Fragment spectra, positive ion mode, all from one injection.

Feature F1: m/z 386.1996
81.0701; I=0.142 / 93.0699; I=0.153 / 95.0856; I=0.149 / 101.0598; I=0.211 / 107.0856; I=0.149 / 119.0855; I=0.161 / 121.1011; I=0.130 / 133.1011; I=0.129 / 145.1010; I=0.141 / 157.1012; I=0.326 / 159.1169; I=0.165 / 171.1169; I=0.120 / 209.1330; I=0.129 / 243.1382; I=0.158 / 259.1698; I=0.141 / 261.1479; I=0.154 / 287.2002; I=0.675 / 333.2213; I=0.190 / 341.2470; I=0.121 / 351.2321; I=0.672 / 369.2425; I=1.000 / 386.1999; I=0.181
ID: By mass alone: 159.1169 C12H15+, 157.1012 C12H13+, 119.0855 C9H11+. No formula scored well. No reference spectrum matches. tR 3.8 min.

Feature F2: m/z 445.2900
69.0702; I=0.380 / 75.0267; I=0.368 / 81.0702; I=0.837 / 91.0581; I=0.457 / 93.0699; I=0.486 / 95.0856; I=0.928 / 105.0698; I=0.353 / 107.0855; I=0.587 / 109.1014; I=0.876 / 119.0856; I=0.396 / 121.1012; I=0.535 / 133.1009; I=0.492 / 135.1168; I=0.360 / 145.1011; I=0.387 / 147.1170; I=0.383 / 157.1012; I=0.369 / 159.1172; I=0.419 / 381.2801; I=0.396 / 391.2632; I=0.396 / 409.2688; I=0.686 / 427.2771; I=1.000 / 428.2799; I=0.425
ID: Losses from the precursor: 2 H2O to 409.2688. By mass alone: 109.1014 C8H13+, 95.0856 C7H11+, 81.0702 C6H9+. No formula scored well. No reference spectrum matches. tR 3.9 min.

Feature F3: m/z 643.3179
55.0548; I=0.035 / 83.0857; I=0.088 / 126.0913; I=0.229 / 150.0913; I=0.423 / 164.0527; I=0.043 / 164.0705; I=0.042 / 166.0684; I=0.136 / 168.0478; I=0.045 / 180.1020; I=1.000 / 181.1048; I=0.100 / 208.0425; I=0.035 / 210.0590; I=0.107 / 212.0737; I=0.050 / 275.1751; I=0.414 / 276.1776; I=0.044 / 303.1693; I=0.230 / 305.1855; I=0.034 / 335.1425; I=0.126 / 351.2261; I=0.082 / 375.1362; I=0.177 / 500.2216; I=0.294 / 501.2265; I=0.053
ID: C33H47N4O7S+; most likely C33H46N4O7S as [M+H]+. No structure assigned. tR 3.9 min.

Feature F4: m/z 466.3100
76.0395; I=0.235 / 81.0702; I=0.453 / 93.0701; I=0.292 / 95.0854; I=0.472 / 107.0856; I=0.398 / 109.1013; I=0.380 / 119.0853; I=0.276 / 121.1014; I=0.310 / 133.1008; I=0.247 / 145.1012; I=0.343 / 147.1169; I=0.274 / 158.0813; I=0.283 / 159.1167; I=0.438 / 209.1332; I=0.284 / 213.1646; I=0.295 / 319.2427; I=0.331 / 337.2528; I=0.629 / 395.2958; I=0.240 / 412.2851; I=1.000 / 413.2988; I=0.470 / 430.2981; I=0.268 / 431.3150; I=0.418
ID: By mass alone: 159.1167 C12H15+, 95.0854 C7H11+, 81.0702 C6H9+. No formula scored well. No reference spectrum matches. tR 3.9 min.

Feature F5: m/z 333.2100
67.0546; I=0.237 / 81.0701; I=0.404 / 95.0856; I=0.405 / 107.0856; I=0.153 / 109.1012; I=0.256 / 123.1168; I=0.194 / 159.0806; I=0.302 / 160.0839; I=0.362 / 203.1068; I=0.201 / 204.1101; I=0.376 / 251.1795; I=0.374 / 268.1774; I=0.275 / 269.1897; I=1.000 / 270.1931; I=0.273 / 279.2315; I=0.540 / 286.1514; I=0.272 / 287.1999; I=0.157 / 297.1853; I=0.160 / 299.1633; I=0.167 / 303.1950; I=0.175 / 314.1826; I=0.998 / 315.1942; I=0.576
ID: By mass alone: 109.1012 C8H13+, 95.0856 C7H11+, 81.0701 C6H9+. No formula scored well. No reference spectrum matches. tR 4.0 min.

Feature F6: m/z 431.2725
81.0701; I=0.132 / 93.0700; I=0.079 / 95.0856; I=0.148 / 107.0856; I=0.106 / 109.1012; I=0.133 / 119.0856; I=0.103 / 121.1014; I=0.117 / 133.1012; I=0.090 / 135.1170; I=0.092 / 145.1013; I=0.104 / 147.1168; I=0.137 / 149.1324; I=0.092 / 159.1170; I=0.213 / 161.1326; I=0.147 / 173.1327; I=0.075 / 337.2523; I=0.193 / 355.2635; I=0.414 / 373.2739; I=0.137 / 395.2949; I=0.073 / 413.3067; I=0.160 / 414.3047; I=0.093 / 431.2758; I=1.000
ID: Losses from the precursor: HCl to 395.2949. By mass alone: 161.1326 C12H17+, 159.1170 C12H15+, 95.0856 C7H11+. No formula scored well. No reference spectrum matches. tR 3.9 min.

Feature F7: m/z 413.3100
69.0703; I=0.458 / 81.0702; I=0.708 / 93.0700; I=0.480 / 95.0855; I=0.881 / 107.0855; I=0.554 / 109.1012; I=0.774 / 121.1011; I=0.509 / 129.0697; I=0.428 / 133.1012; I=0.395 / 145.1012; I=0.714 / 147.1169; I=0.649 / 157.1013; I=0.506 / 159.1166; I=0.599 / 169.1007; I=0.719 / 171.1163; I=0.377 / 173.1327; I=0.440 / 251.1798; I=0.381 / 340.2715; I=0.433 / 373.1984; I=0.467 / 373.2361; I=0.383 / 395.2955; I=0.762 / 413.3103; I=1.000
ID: By mass alone: 145.1012 C11H13+, 109.1012 C8H13+, 95.0855 C7H11+. No formula scored well. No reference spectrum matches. tR 3.9 min.

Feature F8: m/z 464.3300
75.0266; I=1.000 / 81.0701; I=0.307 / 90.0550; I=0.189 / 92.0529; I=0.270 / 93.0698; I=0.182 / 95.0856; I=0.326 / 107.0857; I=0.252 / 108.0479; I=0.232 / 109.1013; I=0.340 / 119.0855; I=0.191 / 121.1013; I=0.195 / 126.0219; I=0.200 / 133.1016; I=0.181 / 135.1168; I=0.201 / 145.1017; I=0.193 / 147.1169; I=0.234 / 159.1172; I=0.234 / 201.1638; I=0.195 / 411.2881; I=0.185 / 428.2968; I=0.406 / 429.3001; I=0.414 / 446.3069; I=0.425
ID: By mass alone: 109.1013 C8H13+, 95.0856 C7H11+, 81.0701 C6H9+. No formula scored well. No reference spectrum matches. tR 4.0 min.

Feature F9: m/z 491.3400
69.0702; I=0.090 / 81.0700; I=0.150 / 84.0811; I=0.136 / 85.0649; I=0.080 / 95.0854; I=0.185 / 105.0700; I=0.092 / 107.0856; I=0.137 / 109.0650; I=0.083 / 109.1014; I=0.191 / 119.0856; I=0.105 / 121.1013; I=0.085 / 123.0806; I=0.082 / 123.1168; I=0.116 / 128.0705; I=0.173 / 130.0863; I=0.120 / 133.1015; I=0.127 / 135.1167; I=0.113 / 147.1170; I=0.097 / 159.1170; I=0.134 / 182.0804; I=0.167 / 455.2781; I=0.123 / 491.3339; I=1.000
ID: By mass alone: 109.1014 C8H13+, 95.0854 C7H11+, 81.0700 C6H9+. No formula scored well. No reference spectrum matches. tR 3.9 min.

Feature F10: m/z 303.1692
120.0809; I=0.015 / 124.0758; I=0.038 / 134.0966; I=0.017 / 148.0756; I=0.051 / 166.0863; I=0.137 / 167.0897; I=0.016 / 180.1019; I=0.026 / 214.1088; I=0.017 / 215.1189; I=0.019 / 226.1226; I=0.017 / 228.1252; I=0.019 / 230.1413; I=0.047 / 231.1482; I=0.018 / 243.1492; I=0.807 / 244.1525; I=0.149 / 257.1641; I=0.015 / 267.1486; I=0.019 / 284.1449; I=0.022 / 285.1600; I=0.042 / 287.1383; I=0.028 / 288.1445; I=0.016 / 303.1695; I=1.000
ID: Losses from the precursor: C2H4O2 to 243.1492. [M+H]+ of C17H22N2O3; a weak lead is CCC1=C(C)C(=O)NC1=Cc1[nH]c(C)c(CCC(=O)O)c1C or something close to it. tR 3.9 min.
Structure candidates for C17H22N2O3 [M+H]+, most likely first: CCC1=C(C)C(=O)NC1=Cc1[nH]c(C)c(CCC(=O)O)c1C (0.29); CCC1=C(CC)C(=Cc2[nH]cc(CCC(=O)O)c2C)NC1=O (0.05); CCC1=C(C)C(=O)NC1=Cc1cc(C)c(CCCC(=O)O)[nH]1 (0.04); not listed (0.62)

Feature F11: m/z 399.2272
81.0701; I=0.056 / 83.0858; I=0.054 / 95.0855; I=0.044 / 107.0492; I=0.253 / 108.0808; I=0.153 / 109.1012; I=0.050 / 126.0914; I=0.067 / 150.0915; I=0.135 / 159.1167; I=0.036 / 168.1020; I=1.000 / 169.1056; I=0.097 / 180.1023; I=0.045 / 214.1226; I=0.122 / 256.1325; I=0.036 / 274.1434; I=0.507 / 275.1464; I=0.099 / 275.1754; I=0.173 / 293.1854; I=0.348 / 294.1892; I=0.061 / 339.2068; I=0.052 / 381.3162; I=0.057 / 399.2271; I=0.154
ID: Fragments: 293.1854 C16H25N2O3+, 275.1754 C16H23N2O2+, 274.1434 C16H20NO3+, 168.1020 C9H14NO2+, 108.0808 C7H10N+, 107.0492 C7H7O+. C23H31N2O4+; most likely C23H30N2O4 as [M+H]+. No structure assigned. tR 4.0 min.

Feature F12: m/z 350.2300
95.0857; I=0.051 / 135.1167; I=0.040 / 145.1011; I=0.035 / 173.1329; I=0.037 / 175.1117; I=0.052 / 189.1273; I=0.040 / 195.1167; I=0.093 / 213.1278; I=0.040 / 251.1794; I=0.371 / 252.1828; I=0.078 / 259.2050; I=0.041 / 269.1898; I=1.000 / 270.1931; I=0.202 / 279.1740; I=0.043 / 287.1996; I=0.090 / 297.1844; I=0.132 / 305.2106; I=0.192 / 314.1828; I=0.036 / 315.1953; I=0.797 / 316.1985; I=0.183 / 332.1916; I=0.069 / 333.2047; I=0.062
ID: [M+NH4]+ of C20H28O4; a weak lead is CC(C)(O)c1ccc2c(c1)C(O)CC1C(C)(C(=O)O)CCCC21C or something close to it. tR 4.0 min.
Structure candidates for C20H28O4 [M+NH4]+, most likely first: CC(C)(O)c1ccc2c(c1)C(O)CC1C(C)(C(=O)O)CCCC21C (0.28); CC(CO)c1ccc2c(c1)C(O)CC1C(C)(C(=O)O)CCCC21C (0.12); 1beta,7beta-Dihydroxydehydroabietic acid, CC(C)c1ccc2c(c1)C(O)CC1C(C)(C(=O)O)CCC(O)C21C (0.05); CC(C)(O)c1ccc2c(c1)CCC1C(C)(C(=O)O)CCC(O)C21C (0.03); CC(O)(CO)c1ccc2c(c1)CCC1C(C)(C(=O)O)CCCC21C (0.03); not listed (0.49)

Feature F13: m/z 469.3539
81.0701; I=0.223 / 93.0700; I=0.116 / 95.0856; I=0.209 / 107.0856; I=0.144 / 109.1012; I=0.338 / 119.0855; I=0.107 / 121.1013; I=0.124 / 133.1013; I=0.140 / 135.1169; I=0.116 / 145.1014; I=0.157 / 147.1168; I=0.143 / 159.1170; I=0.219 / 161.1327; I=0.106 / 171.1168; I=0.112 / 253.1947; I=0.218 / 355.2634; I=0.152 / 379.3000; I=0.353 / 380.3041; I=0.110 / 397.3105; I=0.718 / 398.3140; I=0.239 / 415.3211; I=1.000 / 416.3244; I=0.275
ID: Losses from the precursor: 3 H2O to 415.3211. C27H49O6+; most likely C27H48O6 as [M+H]+. No structure assigned. tR 3.9 min.

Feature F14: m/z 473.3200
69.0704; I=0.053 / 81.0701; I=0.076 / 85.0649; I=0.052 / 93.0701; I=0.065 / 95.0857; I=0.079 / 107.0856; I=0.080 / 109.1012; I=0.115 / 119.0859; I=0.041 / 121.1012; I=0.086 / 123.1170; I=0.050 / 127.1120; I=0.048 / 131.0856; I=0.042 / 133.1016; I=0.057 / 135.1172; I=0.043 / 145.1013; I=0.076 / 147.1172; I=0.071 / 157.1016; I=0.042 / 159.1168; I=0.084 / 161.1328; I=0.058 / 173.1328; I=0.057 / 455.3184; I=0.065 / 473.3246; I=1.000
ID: By mass alone: 159.1168 C12H15+, 121.1012 C9H13+, 109.1012 C8H13+. No formula scored well. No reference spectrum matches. tR 3.9 min.

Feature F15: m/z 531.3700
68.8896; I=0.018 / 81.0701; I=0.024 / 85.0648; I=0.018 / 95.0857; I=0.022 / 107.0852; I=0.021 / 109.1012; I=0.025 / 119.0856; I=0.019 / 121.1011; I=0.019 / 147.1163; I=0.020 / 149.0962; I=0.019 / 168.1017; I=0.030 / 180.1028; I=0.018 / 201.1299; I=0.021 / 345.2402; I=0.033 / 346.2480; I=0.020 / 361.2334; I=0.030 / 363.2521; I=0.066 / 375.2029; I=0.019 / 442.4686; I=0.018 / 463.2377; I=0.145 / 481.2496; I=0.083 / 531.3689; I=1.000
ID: By mass alone: 109.1012 C8H13+, 95.0857 C7H11+, 81.0701 C6H9+. No formula scored well. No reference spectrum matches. tR 3.9 min.

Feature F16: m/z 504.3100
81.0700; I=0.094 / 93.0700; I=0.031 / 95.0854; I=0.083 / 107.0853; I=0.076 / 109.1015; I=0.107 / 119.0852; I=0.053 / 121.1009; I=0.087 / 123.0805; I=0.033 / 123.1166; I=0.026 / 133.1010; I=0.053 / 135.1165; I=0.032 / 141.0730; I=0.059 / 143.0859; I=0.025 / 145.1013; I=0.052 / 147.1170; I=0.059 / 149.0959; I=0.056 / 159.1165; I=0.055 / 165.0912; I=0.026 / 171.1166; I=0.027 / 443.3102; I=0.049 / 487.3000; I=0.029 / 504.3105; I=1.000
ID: C27H47NNaO4S+; most likely C27H47NO4S as [M+Na]+. No structure assigned. Another ion of the same compound would help confirm this. tR 4.0 min.

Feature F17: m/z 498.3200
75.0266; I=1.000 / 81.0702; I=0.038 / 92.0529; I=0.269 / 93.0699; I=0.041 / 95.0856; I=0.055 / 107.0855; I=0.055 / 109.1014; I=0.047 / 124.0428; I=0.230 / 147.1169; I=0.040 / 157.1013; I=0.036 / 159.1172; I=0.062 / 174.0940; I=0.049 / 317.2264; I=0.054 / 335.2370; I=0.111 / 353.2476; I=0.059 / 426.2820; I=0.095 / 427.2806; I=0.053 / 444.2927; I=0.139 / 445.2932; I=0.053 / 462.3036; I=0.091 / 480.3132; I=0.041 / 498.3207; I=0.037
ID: By mass alone: 159.1172 C12H15+, 107.0855 C8H11+, 95.0856 C7H11+. No formula scored well. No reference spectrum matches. tR 4.0 min.

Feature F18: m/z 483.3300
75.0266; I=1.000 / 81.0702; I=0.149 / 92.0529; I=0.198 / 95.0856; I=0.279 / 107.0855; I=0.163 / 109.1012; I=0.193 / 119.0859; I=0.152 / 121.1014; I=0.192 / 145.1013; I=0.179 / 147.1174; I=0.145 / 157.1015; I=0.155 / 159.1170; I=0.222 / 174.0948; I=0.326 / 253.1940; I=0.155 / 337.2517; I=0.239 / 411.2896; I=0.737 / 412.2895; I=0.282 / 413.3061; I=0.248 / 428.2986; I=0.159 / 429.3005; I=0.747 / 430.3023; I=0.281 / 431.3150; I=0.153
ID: Losses from the precursor: 3 H2O to 429.3005. C27H47O7+; most likely C27H46O7 as [M+H]+. No structure assigned. Class: Steroids and steroid derivatives. tR 3.9 min.

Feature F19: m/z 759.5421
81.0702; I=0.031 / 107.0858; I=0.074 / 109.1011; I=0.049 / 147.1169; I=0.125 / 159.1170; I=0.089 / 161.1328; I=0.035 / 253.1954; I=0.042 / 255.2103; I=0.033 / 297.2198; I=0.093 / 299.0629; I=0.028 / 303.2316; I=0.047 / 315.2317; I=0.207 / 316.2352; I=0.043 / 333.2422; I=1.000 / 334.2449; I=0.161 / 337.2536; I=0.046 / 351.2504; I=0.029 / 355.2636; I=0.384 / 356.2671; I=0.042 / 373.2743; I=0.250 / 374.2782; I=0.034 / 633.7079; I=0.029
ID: By mass alone: 159.1170 C12H15+, 147.1169 C11H15+, 107.0858 C8H11+. No formula scored well. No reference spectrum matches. tR 3.9 min.

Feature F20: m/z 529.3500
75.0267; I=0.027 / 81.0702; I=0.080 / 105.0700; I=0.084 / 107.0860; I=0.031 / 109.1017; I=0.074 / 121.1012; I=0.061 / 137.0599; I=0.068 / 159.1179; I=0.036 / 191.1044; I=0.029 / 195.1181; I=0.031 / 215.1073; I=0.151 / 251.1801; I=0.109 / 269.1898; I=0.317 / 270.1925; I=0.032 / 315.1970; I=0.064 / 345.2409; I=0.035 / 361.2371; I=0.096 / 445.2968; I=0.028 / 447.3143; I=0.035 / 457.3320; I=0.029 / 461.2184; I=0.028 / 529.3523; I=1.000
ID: C30H50NaO6+; most likely C30H50O6 as [M+Na]+. No structure assigned. This scan alone may not settle the call. tR 4.0 min.

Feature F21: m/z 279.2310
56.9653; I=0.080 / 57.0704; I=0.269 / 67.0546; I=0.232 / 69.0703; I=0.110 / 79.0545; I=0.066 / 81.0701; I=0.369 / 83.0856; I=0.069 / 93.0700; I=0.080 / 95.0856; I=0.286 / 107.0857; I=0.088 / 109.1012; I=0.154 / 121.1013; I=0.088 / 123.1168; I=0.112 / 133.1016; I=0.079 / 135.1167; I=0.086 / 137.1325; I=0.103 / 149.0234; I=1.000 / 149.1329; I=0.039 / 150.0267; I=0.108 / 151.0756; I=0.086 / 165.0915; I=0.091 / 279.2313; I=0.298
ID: Composition C18H31O2+; not identified further. tR 4.0 min.

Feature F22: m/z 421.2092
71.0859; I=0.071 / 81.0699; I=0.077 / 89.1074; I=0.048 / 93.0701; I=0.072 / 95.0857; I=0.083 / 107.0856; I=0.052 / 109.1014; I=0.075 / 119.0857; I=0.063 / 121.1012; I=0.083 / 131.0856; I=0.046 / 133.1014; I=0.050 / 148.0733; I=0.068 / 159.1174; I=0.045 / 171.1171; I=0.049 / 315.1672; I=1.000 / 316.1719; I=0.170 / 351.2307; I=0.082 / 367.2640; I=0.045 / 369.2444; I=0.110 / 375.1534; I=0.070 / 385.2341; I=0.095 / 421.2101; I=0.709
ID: C23H30N2NaO4+; most likely C23H30N2O4 as [M+Na]+. No structure assigned. Another ion of the same compound would help confirm this. tR 4.0 min.

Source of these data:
Source: Rattus norvegicus
Acquired on: Q Exactive
Study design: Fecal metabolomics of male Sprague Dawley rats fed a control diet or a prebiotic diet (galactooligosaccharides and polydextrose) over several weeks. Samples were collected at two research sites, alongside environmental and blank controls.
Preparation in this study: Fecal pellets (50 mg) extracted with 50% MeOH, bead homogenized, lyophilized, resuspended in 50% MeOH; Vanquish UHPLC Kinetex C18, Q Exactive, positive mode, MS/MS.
Material: feces
Data set: ONR RatStudy
Accession: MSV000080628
